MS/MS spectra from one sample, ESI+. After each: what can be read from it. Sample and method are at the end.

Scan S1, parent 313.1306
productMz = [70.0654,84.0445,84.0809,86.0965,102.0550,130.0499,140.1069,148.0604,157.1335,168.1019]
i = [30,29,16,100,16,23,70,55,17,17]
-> Fragments with one fitting formula: 130.0499 C5H8NO3+, 102.0550 C4H8NO2+, 86.0965 C5H12N+, 84.0809 C5H10N+, 84.0445 C4H6NO+, 70.0654 C4H8N+. No confident formula. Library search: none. tR 118 s.

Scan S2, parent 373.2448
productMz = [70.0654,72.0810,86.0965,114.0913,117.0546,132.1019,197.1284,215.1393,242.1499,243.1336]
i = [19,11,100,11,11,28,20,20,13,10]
ann = ["C4H8N+","C4H10N+","C5H12N+","C6H12NO+","C5H9O3+","C6H14NO2+","C10H17N2O2+","C10H19N2O3+","C11H20N3O3+","C11H19N2O4+"]
-> [M+H]+ of C17H32N4O5; a weak lead is Gln-Leu-Ile, CCC(C)C(NC(=O)C(CC(C)C)NC(=O)C(N)CCC(N)=O)C(=O)O or something close to it. Confidence 0.51. tR 118 s.

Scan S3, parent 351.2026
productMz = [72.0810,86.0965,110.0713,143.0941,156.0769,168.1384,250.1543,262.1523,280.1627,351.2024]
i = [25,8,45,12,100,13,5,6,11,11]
ann = ["C4H10N+","C5H12N+","C5H8N3+","","C6H10N3O2+","C10H18NO+","C13H20N3O2+","","","C17H27N4O4+ precursor"]
-> Ion C17H27N4O4+, likely [M+H]+ of C17H26N4O4; structure open. Confidence 0.85. tR 120 s.
Candidates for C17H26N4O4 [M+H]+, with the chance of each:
CCCC=CC(=O)NC(C(=O)NC(Cc1cnc[nH]1)C(=O)O)C(C)C (in silico): 0.11
other: 0.89

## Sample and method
Source given for the study: environmental samples
Instrument: Q Exactive
Study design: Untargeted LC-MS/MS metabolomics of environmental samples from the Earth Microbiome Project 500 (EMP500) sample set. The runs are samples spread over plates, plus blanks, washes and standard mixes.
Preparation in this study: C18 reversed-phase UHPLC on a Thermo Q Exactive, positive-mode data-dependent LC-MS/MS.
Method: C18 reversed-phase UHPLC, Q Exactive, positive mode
Title: EMP 500 Metabolomics
Keywords: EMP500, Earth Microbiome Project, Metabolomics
